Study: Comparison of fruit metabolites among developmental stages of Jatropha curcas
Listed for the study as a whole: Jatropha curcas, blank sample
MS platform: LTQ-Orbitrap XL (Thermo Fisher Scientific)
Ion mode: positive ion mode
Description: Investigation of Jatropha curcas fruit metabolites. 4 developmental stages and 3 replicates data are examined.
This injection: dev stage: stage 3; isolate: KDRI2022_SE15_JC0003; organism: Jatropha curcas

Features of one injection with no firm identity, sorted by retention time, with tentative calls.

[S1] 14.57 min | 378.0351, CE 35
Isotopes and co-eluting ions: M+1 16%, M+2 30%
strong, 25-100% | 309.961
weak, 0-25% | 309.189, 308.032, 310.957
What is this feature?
Reads as inorganic or metal-containing ion. This scan alone may not settle the call.

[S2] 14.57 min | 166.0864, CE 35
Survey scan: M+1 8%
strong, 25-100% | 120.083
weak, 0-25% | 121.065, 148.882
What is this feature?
The ion is C9H12NO2+. This scan alone may not settle the call.

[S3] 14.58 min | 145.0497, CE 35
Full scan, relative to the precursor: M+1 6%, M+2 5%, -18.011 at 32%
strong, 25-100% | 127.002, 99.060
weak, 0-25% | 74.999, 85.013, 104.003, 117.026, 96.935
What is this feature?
The ion is C6H9O4+. Much of the strong signal is not assigned to this ion.

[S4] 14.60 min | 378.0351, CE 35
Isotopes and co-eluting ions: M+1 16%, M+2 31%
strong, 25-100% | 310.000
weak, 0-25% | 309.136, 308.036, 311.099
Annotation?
Reads as inorganic or metal-containing ion. This scan alone may not settle the call.

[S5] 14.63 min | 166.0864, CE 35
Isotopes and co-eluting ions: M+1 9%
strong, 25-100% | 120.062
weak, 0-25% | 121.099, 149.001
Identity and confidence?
The ion is C9H12NO2+. This scan alone may not settle the call. Much of the strong signal is not assigned to this ion.

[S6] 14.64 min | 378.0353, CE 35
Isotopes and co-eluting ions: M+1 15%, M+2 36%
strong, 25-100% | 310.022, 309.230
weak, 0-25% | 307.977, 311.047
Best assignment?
Reads as inorganic or metal-containing ion. This scan alone may not settle the call.

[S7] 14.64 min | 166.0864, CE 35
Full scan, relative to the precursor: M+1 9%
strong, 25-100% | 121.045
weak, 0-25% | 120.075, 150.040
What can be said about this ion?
Ion formula probably C9H12NO2+. This scan alone may not settle the call. Much of the strong signal is not assigned to this ion.

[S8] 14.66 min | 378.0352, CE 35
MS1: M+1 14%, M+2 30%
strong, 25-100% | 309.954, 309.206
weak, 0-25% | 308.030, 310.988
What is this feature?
Reads as inorganic or metal-containing ion.

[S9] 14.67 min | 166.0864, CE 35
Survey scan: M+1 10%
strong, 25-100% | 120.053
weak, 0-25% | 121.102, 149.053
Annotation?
Ion formula probably C9H12NO2+. Much of the strong signal is not assigned to this ion.

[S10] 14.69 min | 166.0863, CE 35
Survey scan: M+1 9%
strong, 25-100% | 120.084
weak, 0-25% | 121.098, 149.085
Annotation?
Ion formula probably C9H12NO2+.

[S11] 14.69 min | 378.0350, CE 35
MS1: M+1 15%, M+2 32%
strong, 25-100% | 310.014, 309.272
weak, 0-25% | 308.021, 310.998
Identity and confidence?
Reads as inorganic or metal-containing ion. This scan alone may not settle the call.

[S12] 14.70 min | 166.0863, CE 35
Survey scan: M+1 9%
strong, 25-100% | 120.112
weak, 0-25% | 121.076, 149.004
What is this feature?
The ion is C9H12NO2+. Much of the strong signal is not assigned to this ion.

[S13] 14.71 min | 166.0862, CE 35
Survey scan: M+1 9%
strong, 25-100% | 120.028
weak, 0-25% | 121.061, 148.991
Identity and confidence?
The ion is C9H12NO2+. This scan alone may not settle the call. Much of the strong signal is not assigned to this ion.

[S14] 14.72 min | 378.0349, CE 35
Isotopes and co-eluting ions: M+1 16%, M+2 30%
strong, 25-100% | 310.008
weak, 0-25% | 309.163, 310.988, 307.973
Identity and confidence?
Reads as inorganic or metal-containing ion. This scan alone may not settle the call.

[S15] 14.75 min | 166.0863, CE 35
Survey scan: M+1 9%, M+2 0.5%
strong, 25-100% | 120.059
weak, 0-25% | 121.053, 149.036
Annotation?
The ion is C9H12NO2+. This scan alone may not settle the call. Much of the strong signal is not assigned to this ion.

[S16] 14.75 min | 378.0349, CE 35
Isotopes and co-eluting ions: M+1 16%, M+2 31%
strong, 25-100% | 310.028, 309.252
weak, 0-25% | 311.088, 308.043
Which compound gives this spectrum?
Reads as inorganic or metal-containing ion. This scan alone may not settle the call.

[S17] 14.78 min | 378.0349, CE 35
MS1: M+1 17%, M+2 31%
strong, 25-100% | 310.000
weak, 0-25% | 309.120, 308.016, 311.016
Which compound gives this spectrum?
Reads as inorganic or metal-containing ion. This scan alone may not settle the call.

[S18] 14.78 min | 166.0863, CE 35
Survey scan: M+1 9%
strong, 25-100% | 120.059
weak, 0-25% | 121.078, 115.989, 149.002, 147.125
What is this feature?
The ion is C9H12NO2+. This scan alone may not settle the call. Much of the strong signal is not assigned to this ion.

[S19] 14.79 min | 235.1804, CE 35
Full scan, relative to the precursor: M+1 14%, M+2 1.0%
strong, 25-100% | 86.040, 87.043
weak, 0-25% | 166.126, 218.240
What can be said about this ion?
Ion formula probably C14H23N2O+. Much of the strong signal is not assigned to this ion.

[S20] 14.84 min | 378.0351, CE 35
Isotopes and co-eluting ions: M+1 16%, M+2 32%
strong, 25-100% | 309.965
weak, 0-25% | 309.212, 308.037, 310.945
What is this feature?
Reads as inorganic or metal-containing ion.

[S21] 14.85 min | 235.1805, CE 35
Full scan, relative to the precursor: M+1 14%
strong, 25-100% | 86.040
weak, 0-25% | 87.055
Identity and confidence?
Ion formula probably C14H23N2O+. Much of the strong signal is not assigned to this ion.

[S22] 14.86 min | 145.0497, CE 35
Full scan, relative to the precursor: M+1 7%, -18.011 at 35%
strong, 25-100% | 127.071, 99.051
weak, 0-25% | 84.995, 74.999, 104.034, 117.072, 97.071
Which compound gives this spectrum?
Ion formula probably C6H9O4+. This scan alone may not settle the call. Much of the strong signal is not assigned to this ion.

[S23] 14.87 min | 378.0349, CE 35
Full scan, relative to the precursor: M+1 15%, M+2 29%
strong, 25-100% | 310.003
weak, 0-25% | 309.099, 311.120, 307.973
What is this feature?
Reads as inorganic or metal-containing ion. This scan alone may not settle the call.

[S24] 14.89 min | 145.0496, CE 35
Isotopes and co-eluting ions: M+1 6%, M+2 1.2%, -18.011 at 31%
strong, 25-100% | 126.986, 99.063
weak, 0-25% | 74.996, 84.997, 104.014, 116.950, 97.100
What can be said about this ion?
Ion formula probably C6H9O4+. This scan alone may not settle the call. Much of the strong signal is not assigned to this ion.

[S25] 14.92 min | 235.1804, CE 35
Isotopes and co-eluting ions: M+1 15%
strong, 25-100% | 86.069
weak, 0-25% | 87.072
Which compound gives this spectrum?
Ion formula probably C14H23N2O+. Much of the strong signal is not assigned to this ion.

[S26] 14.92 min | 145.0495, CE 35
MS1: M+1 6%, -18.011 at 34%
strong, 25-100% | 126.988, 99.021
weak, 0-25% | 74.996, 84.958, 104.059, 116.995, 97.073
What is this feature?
Ion formula probably C6H9O4+. This scan alone may not settle the call. Much of the strong signal is not assigned to this ion.

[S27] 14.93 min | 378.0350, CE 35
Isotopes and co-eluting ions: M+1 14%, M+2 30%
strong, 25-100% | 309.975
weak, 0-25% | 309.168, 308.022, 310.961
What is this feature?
Reads as inorganic or metal-containing ion.

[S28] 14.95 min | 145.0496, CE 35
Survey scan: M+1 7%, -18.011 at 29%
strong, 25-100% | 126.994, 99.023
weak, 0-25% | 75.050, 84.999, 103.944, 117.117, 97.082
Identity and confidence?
Ion formula probably C6H9O4+. This scan alone may not settle the call. Much of the strong signal is not assigned to this ion.

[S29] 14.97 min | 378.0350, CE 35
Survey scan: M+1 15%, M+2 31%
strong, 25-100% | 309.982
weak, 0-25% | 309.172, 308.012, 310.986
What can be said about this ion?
Reads as inorganic or metal-containing ion. This scan alone may not settle the call.
